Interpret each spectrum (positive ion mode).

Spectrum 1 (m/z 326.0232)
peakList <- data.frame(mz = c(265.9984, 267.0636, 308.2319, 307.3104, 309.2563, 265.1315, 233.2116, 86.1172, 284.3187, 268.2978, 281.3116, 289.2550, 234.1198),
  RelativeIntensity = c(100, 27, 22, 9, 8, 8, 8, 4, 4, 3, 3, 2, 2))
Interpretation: Likely inorganic or metal-containing ion. This scan alone may not settle the call. It comes off at 4563 s.

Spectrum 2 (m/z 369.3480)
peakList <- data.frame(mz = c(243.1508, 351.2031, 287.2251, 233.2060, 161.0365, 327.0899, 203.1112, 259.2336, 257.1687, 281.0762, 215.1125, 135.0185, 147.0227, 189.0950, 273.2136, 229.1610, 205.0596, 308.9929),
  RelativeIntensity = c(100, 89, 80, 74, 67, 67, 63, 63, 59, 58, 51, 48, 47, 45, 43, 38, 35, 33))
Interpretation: No annotation. It comes off at 4584 s.

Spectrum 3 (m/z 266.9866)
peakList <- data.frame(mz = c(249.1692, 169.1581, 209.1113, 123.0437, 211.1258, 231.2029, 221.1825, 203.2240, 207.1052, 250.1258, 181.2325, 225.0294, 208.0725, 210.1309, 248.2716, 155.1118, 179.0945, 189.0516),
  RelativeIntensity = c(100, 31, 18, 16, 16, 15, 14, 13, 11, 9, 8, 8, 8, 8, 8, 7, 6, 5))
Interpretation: Likely inorganic or metal-containing ion. This scan alone may not settle the call. It comes off at 4590 s.

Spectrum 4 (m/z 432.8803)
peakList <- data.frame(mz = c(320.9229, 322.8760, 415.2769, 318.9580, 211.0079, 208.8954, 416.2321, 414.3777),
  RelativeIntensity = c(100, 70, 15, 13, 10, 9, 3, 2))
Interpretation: Likely inorganic or metal-containing ion. This scan alone may not settle the call. It comes off at 4603 s.

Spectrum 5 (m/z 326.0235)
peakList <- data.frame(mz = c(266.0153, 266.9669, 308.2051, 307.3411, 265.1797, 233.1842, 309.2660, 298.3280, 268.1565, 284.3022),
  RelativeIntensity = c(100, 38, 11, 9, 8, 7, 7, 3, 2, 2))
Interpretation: Likely inorganic or metal-containing ion. This scan alone may not settle the call. It comes off at 4623 s.

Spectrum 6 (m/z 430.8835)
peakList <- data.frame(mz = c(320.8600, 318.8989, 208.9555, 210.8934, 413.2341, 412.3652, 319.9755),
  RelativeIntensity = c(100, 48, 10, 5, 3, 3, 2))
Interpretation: Likely inorganic or metal-containing ion. It comes off at 4640 s.

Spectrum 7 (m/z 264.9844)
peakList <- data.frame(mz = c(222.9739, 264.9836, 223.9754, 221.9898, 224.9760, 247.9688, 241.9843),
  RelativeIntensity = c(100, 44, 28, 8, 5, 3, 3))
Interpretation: Likely inorganic or metal-containing ion. It comes off at 4641 s.

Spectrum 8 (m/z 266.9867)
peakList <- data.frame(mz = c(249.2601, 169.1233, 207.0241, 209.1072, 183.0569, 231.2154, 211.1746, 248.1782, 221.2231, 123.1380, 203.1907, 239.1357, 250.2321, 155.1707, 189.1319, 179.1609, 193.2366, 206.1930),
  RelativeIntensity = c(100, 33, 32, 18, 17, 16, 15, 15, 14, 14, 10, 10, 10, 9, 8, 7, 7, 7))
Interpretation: Likely inorganic or metal-containing ion. This scan alone may not settle the call. It comes off at 4652 s.

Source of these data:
Organism: Homo sapiens
Acquired on: LTQ Orbitrap Velos
Treatment: pandemic H1N1 influenza virus (Cal04)
Method: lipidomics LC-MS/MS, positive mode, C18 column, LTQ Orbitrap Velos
Time: 36 h
Extract: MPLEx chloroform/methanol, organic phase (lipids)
Material: cultured lung cells, lipid extract
Strain: Calu-3
Title: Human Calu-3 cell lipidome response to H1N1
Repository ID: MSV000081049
